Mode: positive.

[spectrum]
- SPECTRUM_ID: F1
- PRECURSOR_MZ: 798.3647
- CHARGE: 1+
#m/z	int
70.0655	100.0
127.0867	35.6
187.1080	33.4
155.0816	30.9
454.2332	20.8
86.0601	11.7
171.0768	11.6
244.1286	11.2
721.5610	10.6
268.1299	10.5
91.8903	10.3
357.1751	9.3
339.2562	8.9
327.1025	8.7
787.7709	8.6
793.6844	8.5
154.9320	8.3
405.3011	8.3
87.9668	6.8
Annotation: Best ion formula, uncertain: C33H52N9O14+. Confidence 0.67. Elutes at 1.3 min.
Fragment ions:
  70.0655 C4H8N+
  86.0601 C4H8NO+
  127.0867 C6H11N2O+
  155.0816 C7H11N2O2+
  171.0768 C7H11N2O3+
  187.1080 C8H15N2O3+
  244.1286 C10H18N3O4+
  357.1751 C14H29O10+
  454.2332 C25H32N3O5+

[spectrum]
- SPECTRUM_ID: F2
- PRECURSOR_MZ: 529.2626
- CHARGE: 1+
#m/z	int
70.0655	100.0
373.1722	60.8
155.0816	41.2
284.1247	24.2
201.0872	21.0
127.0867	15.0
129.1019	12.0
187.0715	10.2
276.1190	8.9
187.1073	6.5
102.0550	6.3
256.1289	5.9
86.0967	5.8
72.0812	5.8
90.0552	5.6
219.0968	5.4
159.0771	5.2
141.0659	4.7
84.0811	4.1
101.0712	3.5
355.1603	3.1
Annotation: C22H37N6O9+; most likely C22H36N6O9 as [M+H]+. No structure assigned. Confidence 0.88. Elutes at 1.3 min.
Fragment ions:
  70.0655 C4H8N+
  72.0812 C4H10N+
  84.0811 C5H10N+
  86.0967 C5H12N+
  90.0552 C3H8NO2+
  102.0550 C4H8NO2+
  127.0867 C6H11N2O+
  129.1019 C6H13N2O+
  141.0659 C6H9N2O2+
  155.0816 C7H11N2O2+
  159.0771 C6H11N2O3+
  187.0715 C7H11N2O4+
  187.1073 C8H15N2O3+
  201.0872 C8H13N2O4+
  219.0968 C8H15N2O5+
  256.1289 C11H18N3O4+
  276.1190 C10H18N3O6+
  284.1247 C12H18N3O5+
  373.1722 C15H25N4O7+

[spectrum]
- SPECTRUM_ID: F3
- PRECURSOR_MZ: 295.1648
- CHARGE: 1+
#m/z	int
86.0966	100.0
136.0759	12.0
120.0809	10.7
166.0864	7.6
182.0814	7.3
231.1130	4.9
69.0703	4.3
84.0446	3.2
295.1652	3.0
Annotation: [M+H]+ of C15H22N2O4; a weak lead is H-Leu-Tyr-OH, CC(C)CC(N)C(=O)NC(Cc1ccc(O)cc1)C(=O)O or something close to it. Class: Carboxylic acids and derivatives. Confidence 0.56. Elutes at 1.4 min.
Candidates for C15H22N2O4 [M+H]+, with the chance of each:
  H-Leu-Tyr-OH, CC(C)CC(N)C(=O)NC(Cc1ccc(O)cc1)C(=O)O (0.56)
  Ile-Tyr, CCC(C)C(N)C(=O)NC(Cc1ccc(O)cc1)C(=O)O (0.11)
  something else (0.33)
Fragment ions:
  69.0703 C5H9+
  86.0966 C5H12N+
  120.0809 C8H10N+
  136.0759 C8H10NO+
  166.0864 C9H12NO2+
  182.0814 C9H12NO3+
  231.1130 C13H15N2O2+
  295.1652 C15H23N2O4+ (precursor)

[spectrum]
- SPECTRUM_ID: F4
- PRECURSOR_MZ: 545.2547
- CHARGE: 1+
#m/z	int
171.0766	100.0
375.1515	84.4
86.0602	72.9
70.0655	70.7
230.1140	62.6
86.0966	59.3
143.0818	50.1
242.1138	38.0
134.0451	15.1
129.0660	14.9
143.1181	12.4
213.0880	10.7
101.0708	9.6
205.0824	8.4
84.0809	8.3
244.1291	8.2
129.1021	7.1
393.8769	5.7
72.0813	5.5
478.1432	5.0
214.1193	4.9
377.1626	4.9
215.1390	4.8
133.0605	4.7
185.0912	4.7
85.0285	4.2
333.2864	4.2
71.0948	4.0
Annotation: Best ion formula, uncertain: C22H37N6O10+. This scan alone may not settle the call. Confidence 0.70. Elutes at 1.4 min.
Fragment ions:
  70.0655 C4H8N+
  72.0813 C4H10N+
  84.0809 C5H10N+
  85.0285 C4H5O2+
  86.0602 C4H8NO+
  86.0966 C5H12N+
  101.0708 C4H9N2O+
  129.0660 C5H9N2O2+
  129.1021 C6H13N2O+
  133.0605 C4H9N2O3+
  134.0451 C4H8NO4+
  143.0818 C6H11N2O2+
  143.1181 C7H15N2O+
  171.0766 C7H11N2O3+
  205.0824 C7H13N2O5+
  214.1193 C9H16N3O3+
  215.1390 C10H19N2O3+
  230.1140 C9H16N3O4+
  242.1138 C10H16N3O4+
  244.1291 C10H18N3O4+
  375.1515 C14H23N4O8+
  377.1626 C9H25N6O10+

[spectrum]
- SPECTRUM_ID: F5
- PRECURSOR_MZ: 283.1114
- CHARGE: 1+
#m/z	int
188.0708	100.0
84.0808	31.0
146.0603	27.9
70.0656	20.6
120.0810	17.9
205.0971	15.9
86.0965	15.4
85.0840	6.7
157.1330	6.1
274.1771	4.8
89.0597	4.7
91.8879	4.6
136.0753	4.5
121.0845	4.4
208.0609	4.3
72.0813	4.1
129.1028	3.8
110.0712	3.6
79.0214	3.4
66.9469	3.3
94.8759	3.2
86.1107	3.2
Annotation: Candidate ion formulas, none certain: C13H19N2O3S+ 0.50. If right, neutral C13H18N2O3S, [M+H]+. Under C13H19N2O3S+: fragment formulas: 205.0971 C11H13N2O2+, 188.0708 C11H10NO2+, 146.0603 C9H8NO+, 136.0753 C8H10NO+, 120.0810 C8H10N+, 86.0965 C5H12N+, 84.0808 C5H10N+, 72.0813 C4H10N+, 70.0656 C4H8N+. Elutes at 1.4 min.

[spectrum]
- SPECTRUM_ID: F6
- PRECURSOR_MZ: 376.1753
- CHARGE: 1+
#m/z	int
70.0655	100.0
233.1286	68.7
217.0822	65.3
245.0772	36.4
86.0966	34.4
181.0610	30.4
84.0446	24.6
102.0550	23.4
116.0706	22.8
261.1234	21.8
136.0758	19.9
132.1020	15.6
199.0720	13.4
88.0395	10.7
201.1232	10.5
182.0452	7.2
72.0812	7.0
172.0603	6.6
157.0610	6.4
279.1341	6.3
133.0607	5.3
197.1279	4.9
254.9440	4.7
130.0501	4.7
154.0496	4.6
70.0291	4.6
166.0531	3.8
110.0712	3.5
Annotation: Best ion formula, uncertain: C20H26NO6+. This spectrum alone may not be enough to confirm it. Confidence 0.54. Elutes at 1.4 min.
Fragment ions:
  154.0496 C7H8NO3+
  172.0603 C7H10NO4+
  182.0452 C8H8NO4+

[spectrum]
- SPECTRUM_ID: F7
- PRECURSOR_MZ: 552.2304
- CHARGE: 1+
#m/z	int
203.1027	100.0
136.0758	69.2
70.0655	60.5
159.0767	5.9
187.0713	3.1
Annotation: [M+H]+ of C24H33N5O10; a weak lead is CC(NC(=O)C(N)CC(=O)O)C(=O)NC(Cc1ccc(O)cc1)C(=O)N1CCCC1C(=O)NC(CO)C(=O)O or something close to it. Class: Polypeptides. Confidence 0.52. Elutes at 1.4 min.
Candidates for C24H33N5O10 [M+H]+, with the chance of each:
  CC(NC(=O)C(N)CC(=O)O)C(=O)NC(Cc1ccc(O)cc1)C(=O)N1CCCC1C(=O)NC(CO)C(=O)O (0.24)
  NCC(=O)NC(CCC(=O)O)C(=O)NC(Cc1ccc(O)cc1)C(=O)N1CCCC1C(=O)NC(CO)C(=O)O (in silico) (0.03)
  something else (0.73)
Fragment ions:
  70.0655 C4H8N+
  136.0758 C8H10NO+
  159.0767 C6H11N2O3+
  203.1027 C8H15N2O4+

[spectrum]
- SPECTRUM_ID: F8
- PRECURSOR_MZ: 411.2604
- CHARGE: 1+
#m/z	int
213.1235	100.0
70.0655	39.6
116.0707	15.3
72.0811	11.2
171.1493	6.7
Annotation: Likely CC(C)C(N)C(=O)NC(C(=O)N1CCCC1C(=O)N1CCCC1C(=O)O)C(C)C or a close isomer (C20H34N4O5, [M+H]+). Class: Polypeptides. Confidence 0.76. Elutes at 1.5 min.
Candidates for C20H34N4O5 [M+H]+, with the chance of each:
  CC(C)C(N)C(=O)NC(C(=O)N1CCCC1C(=O)N1CCCC1C(=O)O)C(C)C (0.76)
  something else (0.24)
Fragment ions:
  70.0655 C4H8N+
  72.0811 C4H10N+
  116.0707 C5H10NO2+
  171.1493 C9H19N2O+
  213.1235 C10H17N2O3+

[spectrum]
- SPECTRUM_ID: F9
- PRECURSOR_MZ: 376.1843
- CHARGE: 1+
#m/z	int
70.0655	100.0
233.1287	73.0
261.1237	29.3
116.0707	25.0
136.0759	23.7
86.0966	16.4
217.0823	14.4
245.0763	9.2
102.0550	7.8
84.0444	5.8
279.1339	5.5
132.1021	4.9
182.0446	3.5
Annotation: Best ion formula, uncertain: C17H27N3NaO5+. This ion alone may not settle the call. Confidence 0.71. Elutes at 1.5 min.
Fragment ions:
  70.0655 C4H8N+
  84.0444 C4H6NO+
  86.0966 C5H12N+
  102.0550 C4H8NO2+
  116.0707 C5H10NO2+
  132.1021 C6H14NO2+
  136.0759 C8H10NO+
  217.0823 C8H13N2O5+
  233.1287 C13H17N2O2+
  261.1237 C14H17N2O3+
  279.1339 C14H19N2O4+

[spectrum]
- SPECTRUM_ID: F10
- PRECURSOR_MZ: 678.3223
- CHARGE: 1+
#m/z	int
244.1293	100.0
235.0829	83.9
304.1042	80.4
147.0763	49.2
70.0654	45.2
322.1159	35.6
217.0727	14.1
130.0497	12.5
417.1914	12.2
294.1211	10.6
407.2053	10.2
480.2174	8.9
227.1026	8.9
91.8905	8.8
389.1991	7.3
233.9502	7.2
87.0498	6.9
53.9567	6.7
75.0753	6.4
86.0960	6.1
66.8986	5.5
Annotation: Best ion formula, uncertain: C29H44N9O10+. Class: Polypeptides. Confidence 0.85. Elutes at 1.5 min.
Fragment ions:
  70.0654 C4H8N+
  86.0960 C5H12N+
  130.0497 C5H8NO3+
  147.0763 C5H11N2O3+
  217.0727 C10H9N4O2+
  227.1026 C10H15N2O4+
  235.0829 C10H11N4O3+
  244.1293 C10H18N3O4+
  304.1042 C13H14N5O4+
  480.2174 C15H30N9O9+

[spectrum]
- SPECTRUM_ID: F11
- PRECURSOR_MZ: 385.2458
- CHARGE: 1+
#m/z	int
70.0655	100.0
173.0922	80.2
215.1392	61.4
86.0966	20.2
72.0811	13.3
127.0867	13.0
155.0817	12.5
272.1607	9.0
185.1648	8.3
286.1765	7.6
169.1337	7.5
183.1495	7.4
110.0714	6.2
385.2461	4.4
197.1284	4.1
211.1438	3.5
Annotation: C18H33N4O5+; most likely C18H32N4O5 as [M+H]+. No structure assigned. Confidence 0.85. Elutes at 1.5 min.
Fragment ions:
  70.0655 C4H8N+
  72.0811 C4H10N+
  86.0966 C5H12N+
  110.0714 C5H8N3+
  127.0867 C6H11N2O+
  155.0817 C7H11N2O2+
  169.1337 C9H17N2O+
  173.0922 C7H13N2O3+
  183.1495 C10H19N2O+
  185.1648 C10H21N2O+
  197.1284 C10H17N2O2+
  215.1392 C10H19N2O3+
  272.1607 C12H22N3O4+
  286.1765 C13H24N3O4+
  385.2461 C18H33N4O5+ (precursor)

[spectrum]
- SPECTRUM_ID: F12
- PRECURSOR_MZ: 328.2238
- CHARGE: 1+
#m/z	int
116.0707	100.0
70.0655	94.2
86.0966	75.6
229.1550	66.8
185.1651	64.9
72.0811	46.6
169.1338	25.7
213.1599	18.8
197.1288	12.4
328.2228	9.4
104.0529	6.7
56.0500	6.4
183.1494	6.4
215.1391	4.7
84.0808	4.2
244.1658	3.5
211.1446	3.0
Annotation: [M+H]+ of C16H29N3O4; a weak lead is Leu-Val-Pro, CC(C)CC(N)C(=O)NC(C(=O)N1CCCC1C(=O)O)C(C)C or something close to it. Class: Carboxylic acids and derivatives. Confidence 0.52. Elutes at 1.5 min.
Candidates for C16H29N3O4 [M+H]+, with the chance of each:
  Ile-Val-Pro, CCC(C)C(N)C(=O)NC(C(=O)N1CCCC1C(=O)O)C(C)C (0.14)
  Leu-Val-Pro, CC(C)CC(N)C(=O)NC(C(=O)N1CCCC1C(=O)O)C(C)C (0.06)
  Val-Ile-Pro, CCC(C)C(NC(=O)C(N)C(C)C)C(=O)N1CCCC1C(=O)O (0.06)
  something else (0.74)
Fragment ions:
  56.0500 C3H6N+
  70.0655 C4H8N+
  72.0811 C4H10N+
  84.0808 C5H10N+
  86.0966 C5H12N+
  116.0707 C5H10NO2+
  169.1338 C9H17N2O+
  183.1494 C10H19N2O+
  185.1651 C10H21N2O+
  197.1288 C10H17N2O2+
  213.1599 C11H21N2O2+
  215.1391 C10H19N2O3+
  229.1550 C11H21N2O3+
  328.2228 C16H30N3O4+ (precursor)

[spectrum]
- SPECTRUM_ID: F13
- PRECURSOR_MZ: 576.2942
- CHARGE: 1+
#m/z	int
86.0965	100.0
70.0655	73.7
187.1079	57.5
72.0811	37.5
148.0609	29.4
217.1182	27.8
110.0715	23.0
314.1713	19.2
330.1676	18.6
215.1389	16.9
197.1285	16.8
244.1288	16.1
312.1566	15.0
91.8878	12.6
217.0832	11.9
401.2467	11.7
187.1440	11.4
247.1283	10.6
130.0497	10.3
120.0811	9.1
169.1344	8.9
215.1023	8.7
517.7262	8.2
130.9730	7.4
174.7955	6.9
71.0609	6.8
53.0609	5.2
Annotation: Low-mass fragments fit 148.0609 C5H10NO4+, 130.0497 C5H8NO3+, 120.0811 C8H10N+, 110.0715 C5H8N3+, 86.0965 C5H12N+, 72.0811 C4H10N+, 71.0609 C3H7N2+, 70.0655 C4H8N+. Possible markers: 110.0715 (histidine immonium), 86.0965 (leucine or isoleucine immonium), 70.0655 (proline immonium). Elutes at 1.5 min.

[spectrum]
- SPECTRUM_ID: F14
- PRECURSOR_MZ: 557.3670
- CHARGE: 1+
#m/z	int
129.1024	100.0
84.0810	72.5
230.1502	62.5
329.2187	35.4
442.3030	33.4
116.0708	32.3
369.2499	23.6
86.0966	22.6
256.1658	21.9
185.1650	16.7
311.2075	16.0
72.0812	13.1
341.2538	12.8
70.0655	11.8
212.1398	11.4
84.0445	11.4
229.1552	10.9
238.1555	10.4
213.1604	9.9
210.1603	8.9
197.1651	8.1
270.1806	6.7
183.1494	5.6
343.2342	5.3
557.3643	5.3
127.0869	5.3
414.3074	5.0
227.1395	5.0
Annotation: [M+H]+ of C26H48N6O7; a weak lead is CCC(C)C(NC(=O)C(NC(=O)C(CCCCN)NC(=O)C(N)C(C)O)C(C)C)C(=O)N1CCCC1C(=O)O or something close to it. Confidence 0.51. Elutes at 1.6 min.
Candidates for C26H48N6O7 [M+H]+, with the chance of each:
  CCC(C)C(NC(=O)C(NC(=O)C(CCCCN)NC(=O)C(N)C(C)O)C(C)C)C(=O)N1CCCC1C(=O)O (0.14)
  something else (0.86)
Fragment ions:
  70.0655 C4H8N+
  72.0812 C4H10N+
  84.0445 C4H6NO+
  84.0810 C5H10N+
  86.0966 C5H12N+
  116.0708 C5H10NO2+
  127.0869 C6H11N2O+
  129.1024 C6H13N2O+
  183.1494 C10H19N2O+
  185.1650 C10H21N2O+
  197.1651 C11H21N2O+
  210.1603 C11H20N3O+
  212.1398 C10H18N3O2+
  213.1604 C11H21N2O2+
  227.1395 C11H19N2O3+
  229.1552 C11H21N2O3+
  230.1502 C10H20N3O3+
  238.1555 C12H20N3O2+
  256.1658 C12H22N3O3+
  270.1806 C13H24N3O3+
  329.2187 C15H29N4O4+
  341.2538 C17H33N4O3+
  343.2342 C16H31N4O4+
  369.2499 C18H33N4O4+
  414.3074 C20H40N5O4+
  442.3030 C21H40N5O5+
  557.3643 C26H49N6O7+ (precursor)

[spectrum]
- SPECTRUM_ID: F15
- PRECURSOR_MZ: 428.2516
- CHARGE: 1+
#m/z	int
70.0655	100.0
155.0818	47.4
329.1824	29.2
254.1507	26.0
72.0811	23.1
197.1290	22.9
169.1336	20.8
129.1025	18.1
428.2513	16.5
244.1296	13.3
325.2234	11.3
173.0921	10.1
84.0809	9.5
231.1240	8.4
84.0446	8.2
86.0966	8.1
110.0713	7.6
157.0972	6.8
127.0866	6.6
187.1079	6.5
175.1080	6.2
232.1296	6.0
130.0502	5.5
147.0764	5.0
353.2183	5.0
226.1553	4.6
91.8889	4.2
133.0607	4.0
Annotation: C19H34N5O6+; most likely C19H33N5O6 as [M+H]+. No structure assigned. This scan alone may not settle the call. Confidence 0.84. Elutes at 1.6 min.
Candidates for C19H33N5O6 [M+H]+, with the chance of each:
  CC(C)C(N)C(=O)N1CCCC1C(=O)NCC(=O)NC(C(=O)NCC(=O)O)C(C)C (0.49)
  something else (0.51)
Fragment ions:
  70.0655 C4H8N+
  72.0811 C4H10N+
  84.0446 C4H6NO+
  84.0809 C5H10N+
  86.0966 C5H12N+
  110.0713 C5H8N3+
  127.0866 C6H11N2O+
  129.1025 C6H13N2O+
  130.0502 C5H8NO3+
  133.0607 C4H9N2O3+
  147.0764 C5H11N2O3+
  155.0818 C7H11N2O2+
  157.0972 C7H13N2O2+
  169.1336 C9H17N2O+
  173.0921 C7H13N2O3+
  175.1080 C7H15N2O3+
  187.1079 C8H15N2O3+
  197.1290 C10H17N2O2+
  226.1553 C11H20N3O2+
  231.1240 C12H15N4O+
  232.1296 C9H18N3O4+
  244.1296 C10H18N3O4+
  254.1507 C12H20N3O3+
  325.2234 C16H29N4O3+
  329.1824 C14H25N4O5+
  353.2183 C17H29N4O4+
  428.2513 C19H34N5O6+ (precursor)

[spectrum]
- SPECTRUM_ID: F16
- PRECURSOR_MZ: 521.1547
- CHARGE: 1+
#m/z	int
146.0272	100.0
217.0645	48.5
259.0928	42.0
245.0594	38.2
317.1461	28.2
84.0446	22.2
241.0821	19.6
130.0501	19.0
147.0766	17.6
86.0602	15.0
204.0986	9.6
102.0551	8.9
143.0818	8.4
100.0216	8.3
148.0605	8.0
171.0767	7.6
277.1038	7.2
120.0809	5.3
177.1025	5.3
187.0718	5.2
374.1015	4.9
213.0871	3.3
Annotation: Low-mass fragments fit 171.0767 C7H11N2O3+, 148.0605 C5H10NO4+, 147.0766 C5H11N2O3+, 143.0818 C6H11N2O2+, 130.0501 C5H8NO3+, 120.0809 C8H10N+, 102.0551 C4H8NO2+, 86.0602 C4H8NO+, 84.0446 C4H6NO+. Possible markers: 84.0446 (glutamate or glutamine fragment). Elutes at 1.6 min.

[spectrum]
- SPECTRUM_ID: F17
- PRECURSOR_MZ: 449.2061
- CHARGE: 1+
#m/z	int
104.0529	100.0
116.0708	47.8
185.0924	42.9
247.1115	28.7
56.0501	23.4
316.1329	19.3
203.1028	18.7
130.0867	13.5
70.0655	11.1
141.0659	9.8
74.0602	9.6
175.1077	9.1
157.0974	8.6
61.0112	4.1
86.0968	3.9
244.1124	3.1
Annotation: [M+H]+ of C18H32N4O7S; a weak lead is CSCCC(NC(=O)C(NC(=O)C(N)C(C)O)C(C)O)C(=O)N1CCCC1C(=O)O or something close to it. Class: Carboxylic acids and derivatives. Confidence 0.56. Elutes at 1.6 min.
Candidates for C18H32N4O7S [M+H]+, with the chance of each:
  CSCCC(NC(=O)C(NC(=O)C(N)C(C)O)C(C)O)C(=O)N1CCCC1C(=O)O (0.56)
  something else (0.44)
Fragment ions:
  56.0501 C3H6N+
  61.0112 C2H5S+
  70.0655 C4H8N+
  74.0602 C3H8NO+
  104.0529 C4H10NS+
  116.0708 C5H10NO2+
  130.0867 C6H12NO2+
  141.0659 C6H9N2O2+
  157.0974 C7H13N2O2+
  175.1077 C7H15N2O3+
  185.0924 C8H13N2O3+
  203.1028 C8H15N2O4+
  247.1115 C10H19N2O3S+
  316.1329 C13H22N3O4S+

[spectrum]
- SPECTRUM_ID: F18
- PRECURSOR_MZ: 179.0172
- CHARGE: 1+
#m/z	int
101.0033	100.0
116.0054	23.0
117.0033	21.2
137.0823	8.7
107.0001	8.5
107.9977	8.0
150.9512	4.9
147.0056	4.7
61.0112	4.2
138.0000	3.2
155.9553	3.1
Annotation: Best ion formula, uncertain: C4H12NaO2S2+. This scan alone may not settle the call. Confidence 0.84. Elutes at 1.7 min.
Fragment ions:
  61.0112 C2H5S+
  101.0033 C2H6NaOS+

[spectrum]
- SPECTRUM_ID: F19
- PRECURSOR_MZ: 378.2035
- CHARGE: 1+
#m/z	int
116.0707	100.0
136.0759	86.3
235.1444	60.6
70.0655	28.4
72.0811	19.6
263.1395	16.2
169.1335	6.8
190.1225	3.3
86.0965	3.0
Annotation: [M+H]+ of C19H27N3O5; a weak lead is Tyr-Val-Pro, CC(C)C(NC(=O)C(N)Cc1ccc(O)cc1)C(=O)N1CCCC1C(=O)O or something close to it. Class: Carboxylic acids and derivatives. Confidence 0.52. Elutes at 1.7 min.
Candidates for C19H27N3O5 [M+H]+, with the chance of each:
  Val-Tyr-Pro, CC(C)C(N)C(=O)NC(Cc1ccc(O)cc1)C(=O)N1CCCC1C(=O)O (0.27)
  Tyr-Val-Pro, CC(C)C(NC(=O)C(N)Cc1ccc(O)cc1)C(=O)N1CCCC1C(=O)O (0.20)
  something else (0.53)
Fragment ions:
  70.0655 C4H8N+
  72.0811 C4H10N+
  116.0707 C5H10NO2+
  136.0759 C8H10NO+
  169.1335 C9H17N2O+
  235.1444 C13H19N2O2+
  263.1395 C14H19N2O3+

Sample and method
Acquired on: Q Exactive
Preparation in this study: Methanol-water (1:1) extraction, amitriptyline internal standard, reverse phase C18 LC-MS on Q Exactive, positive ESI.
Treatment: reference chemical mix
Time: 24 h
Medium: diluted BHI
Extract: methanol-water (1:1)
Setting: anaerobic
Method: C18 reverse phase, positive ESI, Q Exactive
Run type: medium control
Project: Bacteroides thetaiotaomicron
Accession: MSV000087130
